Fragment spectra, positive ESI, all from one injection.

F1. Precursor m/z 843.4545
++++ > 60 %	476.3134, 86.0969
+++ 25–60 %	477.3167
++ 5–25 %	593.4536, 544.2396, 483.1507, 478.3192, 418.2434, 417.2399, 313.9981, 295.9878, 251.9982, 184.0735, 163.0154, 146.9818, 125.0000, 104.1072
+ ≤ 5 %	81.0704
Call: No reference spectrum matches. Formula: undetermined. Low-mass fragments fit 104.1072 C5H14NO+, 86.0969 C5H12N+. Elutes at 3305 s.

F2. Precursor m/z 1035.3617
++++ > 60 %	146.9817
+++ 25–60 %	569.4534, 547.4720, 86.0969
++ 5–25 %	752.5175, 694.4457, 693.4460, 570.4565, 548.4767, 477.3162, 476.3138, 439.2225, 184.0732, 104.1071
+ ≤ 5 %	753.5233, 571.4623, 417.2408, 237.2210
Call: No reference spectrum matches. Formula: undetermined. Low-mass fragments fit 104.1071 C5H14NO+, 86.0969 C5H12N+. Elutes at 3315 s.

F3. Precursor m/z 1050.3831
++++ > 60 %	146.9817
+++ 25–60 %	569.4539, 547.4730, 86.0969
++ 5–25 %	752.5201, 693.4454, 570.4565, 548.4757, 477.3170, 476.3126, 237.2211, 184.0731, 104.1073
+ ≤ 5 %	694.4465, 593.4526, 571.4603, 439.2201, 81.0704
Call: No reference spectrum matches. Formula: undetermined. Low-mass fragments fit 104.1073 C5H14NO+, 86.0969 C5H12N+. Elutes at 3321 s.

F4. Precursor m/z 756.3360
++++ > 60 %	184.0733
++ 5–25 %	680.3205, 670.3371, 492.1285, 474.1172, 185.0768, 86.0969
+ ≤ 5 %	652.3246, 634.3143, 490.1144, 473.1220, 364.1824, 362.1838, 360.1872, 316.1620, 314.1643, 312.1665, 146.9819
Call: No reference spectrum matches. Formula: undetermined. Neutral losses: C3H2O3 to 670.3371. Low-mass fragments fit 86.0969 C5H12N+. Elutes at 3356 s.

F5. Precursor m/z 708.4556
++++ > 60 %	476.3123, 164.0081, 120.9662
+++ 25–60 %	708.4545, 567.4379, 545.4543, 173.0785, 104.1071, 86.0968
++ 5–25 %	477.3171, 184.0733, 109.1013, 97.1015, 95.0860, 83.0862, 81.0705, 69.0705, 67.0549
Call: Best ion formula, uncertain: C37H68NNaO8P+. This scan alone may not settle the call. (p = 0.75). Elutes at 3358 s.
Annotated peaks: 708.4545: precursor | 545.4543: C33H62NaO4+ loss of C4H6NO4P | 476.3123: C22H48NNaO6P+ | 173.0785: C6H14NaO4+ | 164.0081: C2H8NNaO4P+ | 109.1013: C8H13+ | 104.1071: C5H14NO+ | 97.1015: C7H13+ | 95.0860: C7H11+ | 86.0968: C5H12N+ | 83.0862: C6H11+ | 81.0705: C6H9+ | 69.0705: C5H9+ | 67.0549: C5H7+

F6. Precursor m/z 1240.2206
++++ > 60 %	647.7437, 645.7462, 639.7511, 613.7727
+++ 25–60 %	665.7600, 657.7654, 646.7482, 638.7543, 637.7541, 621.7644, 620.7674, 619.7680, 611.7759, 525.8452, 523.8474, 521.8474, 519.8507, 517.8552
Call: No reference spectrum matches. Formula: undetermined. Elutes at 3405 s.

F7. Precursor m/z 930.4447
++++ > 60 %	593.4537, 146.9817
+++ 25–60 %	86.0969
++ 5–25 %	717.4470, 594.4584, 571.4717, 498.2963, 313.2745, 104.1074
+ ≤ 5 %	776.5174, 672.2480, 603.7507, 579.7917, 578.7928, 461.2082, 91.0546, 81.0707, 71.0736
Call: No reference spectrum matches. Formula: undetermined. Low-mass fragments fit 104.1074 C5H14NO+, 86.0969 C5H12N+. Often a marker: 86.0969 (leucine or isoleucine immonium); isomers are possible. Elutes at 3431 s.

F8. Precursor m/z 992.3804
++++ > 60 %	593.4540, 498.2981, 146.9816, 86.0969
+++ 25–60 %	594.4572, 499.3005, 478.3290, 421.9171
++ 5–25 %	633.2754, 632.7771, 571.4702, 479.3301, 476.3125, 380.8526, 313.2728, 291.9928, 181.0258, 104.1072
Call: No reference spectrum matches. Formula: undetermined. Low-mass fragments fit 104.1072 C5H14NO+, 86.0969 C5H12N+. Often a marker: 104.1072 (choline); isomers are possible. Elutes at 3432 s.

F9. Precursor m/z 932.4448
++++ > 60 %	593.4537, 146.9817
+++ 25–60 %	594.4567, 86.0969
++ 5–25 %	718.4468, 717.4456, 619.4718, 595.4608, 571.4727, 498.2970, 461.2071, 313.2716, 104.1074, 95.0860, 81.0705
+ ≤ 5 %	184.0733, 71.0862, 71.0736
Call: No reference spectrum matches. Formula: undetermined. Low-mass fragments fit 104.1074 C5H14NO+, 95.0860 C7H11+, 86.0969 C5H12N+, 81.0705 C6H9+. Elutes at 3445 s.

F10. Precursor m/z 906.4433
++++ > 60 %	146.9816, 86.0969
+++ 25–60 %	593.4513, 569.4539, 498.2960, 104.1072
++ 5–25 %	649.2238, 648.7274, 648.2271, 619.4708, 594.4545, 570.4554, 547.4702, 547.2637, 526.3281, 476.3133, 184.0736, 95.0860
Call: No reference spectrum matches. Formula: undetermined. Low-mass fragments fit 104.1072 C5H14NO+, 95.0860 C7H11+, 86.0969 C5H12N+. Often a marker: 104.1072 (choline); isomers are possible. Elutes at 3449 s.

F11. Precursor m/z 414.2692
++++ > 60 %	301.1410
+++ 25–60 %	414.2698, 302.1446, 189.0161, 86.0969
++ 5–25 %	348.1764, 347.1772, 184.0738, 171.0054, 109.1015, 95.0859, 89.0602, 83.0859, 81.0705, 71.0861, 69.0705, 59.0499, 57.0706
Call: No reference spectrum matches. Formula: undetermined. Low-mass fragments fit 109.1015 C8H13+, 95.0859 C7H11+, 89.0602 C4H9O2+, 86.0969 C5H12N+, 83.0859 C6H11+, 81.0705 C6H9+, 71.0861 C5H11+, 69.0705 C5H9+, 59.0499 C3H7O+, 57.0706 C4H9+. Elutes at 3454 s.

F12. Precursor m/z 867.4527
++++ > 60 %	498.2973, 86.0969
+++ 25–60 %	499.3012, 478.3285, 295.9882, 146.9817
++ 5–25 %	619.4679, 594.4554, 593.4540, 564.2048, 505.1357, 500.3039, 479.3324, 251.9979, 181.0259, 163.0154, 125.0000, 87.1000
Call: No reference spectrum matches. Formula: undetermined. Low-mass fragments fit 86.0969 C5H12N+. Elutes at 3460 s.

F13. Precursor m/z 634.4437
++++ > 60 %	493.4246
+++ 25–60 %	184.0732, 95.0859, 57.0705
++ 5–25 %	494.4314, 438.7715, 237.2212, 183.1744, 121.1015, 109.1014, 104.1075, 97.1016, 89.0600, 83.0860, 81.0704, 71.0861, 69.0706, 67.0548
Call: The ion is C33H65NO8P+. Class: Glycerophospholipids. (p = 1.00). Elutes at 3477 s.
Annotated peaks: 237.2212: C16H29O+ | 184.0732: C5H15NO4P+ | 183.1744: C12H23O+ | 121.1015: C9H13+ | 109.1014: C8H13+ | 104.1075: C5H14NO+ | 97.1016: C7H13+ | 95.0859: C7H11+ | 83.0860: C6H11+ | 81.0704: C6H9+ | 71.0861: C5H11+ | 69.0706: C5H9+ | 67.0548: C5H7+ | 57.0705: C4H9+

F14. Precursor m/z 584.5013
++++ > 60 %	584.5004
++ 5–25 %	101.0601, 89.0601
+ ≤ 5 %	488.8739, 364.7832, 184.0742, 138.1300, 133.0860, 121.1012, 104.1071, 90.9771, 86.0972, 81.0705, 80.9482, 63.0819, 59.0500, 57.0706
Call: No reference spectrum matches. Formula: undetermined. Low-mass fragments fit 133.0860 C6H13O3+, 121.1012 C9H13+, 104.1071 C5H14NO+, 101.0601 C5H9O2+, 89.0601 C4H9O2+, 86.0972 C5H12N+, 81.0705 C6H9+, 57.0706 C4H9+. Often a marker: 133.0860 (polyethylene glycol unit), 104.1071 (choline), 89.0601 (polyethylene glycol unit); isomers are possible. Elutes at 3509 s.

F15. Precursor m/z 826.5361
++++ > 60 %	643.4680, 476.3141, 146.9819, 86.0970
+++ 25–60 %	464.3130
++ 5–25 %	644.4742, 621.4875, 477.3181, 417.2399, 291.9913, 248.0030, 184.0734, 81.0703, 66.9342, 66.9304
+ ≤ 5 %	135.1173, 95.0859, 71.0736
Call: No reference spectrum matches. Formula: undetermined. Low-mass fragments fit 86.0970 C5H12N+, 81.0703 C6H9+. Elutes at 3510 s.

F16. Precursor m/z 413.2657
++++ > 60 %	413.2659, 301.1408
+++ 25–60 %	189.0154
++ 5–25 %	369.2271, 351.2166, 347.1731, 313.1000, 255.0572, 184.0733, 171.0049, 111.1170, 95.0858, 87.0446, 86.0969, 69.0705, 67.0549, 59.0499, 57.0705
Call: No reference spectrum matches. Formula: undetermined. Low-mass fragments fit 111.1170 C8H15+, 95.0858 C7H11+, 87.0446 C4H7O2+, 86.0969 C5H12N+, 69.0705 C5H9+, 67.0549 C5H7+, 57.0705 C4H9+. Elutes at 3513 s.

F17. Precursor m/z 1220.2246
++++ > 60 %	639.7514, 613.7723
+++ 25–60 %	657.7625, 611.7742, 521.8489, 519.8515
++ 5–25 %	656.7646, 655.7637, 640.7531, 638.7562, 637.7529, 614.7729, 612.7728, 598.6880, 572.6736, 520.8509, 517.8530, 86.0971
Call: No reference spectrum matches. Formula: undetermined. Low-mass fragments fit 86.0971 C5H12N+. Elutes at 3529 s.

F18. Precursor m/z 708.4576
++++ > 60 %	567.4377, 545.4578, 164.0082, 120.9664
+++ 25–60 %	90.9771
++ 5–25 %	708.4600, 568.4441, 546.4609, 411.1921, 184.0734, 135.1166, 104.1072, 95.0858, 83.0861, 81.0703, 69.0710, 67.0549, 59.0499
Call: The ion is C37H68NNaO8P+. Elutes at 3540 s.

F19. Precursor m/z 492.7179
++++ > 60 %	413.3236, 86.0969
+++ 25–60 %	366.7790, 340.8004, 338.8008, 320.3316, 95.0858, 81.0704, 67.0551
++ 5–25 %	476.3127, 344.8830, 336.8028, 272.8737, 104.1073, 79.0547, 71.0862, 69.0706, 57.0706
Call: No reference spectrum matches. Formula: undetermined. Low-mass fragments fit 104.1073 C5H14NO+, 95.0858 C7H11+, 86.0969 C5H12N+, 81.0704 C6H9+, 79.0547 C6H7+, 71.0862 C5H11+, 69.0706 C5H9+. Often a marker: 104.1073 (choline); isomers are possible. Elutes at 3550 s.

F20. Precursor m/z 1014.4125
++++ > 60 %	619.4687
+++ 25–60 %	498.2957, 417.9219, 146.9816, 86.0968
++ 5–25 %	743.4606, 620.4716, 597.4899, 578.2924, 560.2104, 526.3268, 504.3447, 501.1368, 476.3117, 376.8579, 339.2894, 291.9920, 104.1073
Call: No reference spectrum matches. Formula: undetermined. Low-mass fragments fit 104.1073 C5H14NO+, 86.0968 C5H12N+. Elutes at 3571 s.

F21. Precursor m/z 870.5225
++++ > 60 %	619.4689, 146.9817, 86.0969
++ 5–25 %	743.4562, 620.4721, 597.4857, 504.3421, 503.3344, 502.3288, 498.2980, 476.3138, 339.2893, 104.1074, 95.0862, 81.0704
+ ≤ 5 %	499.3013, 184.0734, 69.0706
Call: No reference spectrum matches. Formula: undetermined. Low-mass fragments fit 104.1074 C5H14NO+, 95.0862 C7H11+, 86.0969 C5H12N+, 81.0704 C6H9+. Elutes at 3584 s.

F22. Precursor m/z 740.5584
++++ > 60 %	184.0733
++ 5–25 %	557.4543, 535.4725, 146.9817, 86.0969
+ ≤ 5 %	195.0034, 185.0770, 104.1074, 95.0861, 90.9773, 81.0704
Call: Likely the lipid PC O-34:4 (C42H78NO7P, [M+H]+). (p = 0.85). Elutes at 3588 s.
Annotated peaks: 535.4725: C34H63O4+ | 184.0733: C5H15NO4P+ | 86.0969: C5H12N+

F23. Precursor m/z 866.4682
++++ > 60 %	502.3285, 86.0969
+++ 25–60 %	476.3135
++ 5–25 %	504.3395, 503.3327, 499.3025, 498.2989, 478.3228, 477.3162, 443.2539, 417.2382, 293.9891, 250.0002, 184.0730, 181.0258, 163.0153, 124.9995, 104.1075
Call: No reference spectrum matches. Formula: undetermined. Low-mass fragments fit 104.1075 C5H14NO+, 86.0969 C5H12N+. Often a marker: 104.1075 (choline); isomers are possible. Elutes at 3592 s.

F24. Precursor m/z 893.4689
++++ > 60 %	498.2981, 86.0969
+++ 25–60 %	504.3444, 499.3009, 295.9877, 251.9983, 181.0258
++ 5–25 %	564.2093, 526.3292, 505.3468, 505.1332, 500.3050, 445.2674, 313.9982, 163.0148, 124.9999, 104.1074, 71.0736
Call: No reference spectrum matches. Formula: undetermined. Low-mass fragments fit 104.1074 C5H14NO+, 86.0969 C5H12N+. Elutes at 3600 s.

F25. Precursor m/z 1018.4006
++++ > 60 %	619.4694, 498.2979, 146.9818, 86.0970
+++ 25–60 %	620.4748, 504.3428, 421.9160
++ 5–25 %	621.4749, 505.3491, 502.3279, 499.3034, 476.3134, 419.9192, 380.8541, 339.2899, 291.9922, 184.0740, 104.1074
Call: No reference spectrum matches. Formula: undetermined. Low-mass fragments fit 104.1074 C5H14NO+, 86.0970 C5H12N+. Often a marker: 104.1074 (choline); isomers are possible. Elutes at 3623 s.

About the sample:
Source: Vulcanidas insolatus
Acquired on: Q Exactive
Preparation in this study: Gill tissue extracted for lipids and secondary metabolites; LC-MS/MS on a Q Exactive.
Material: gill tissue
Data set: Bathymodiolus comp
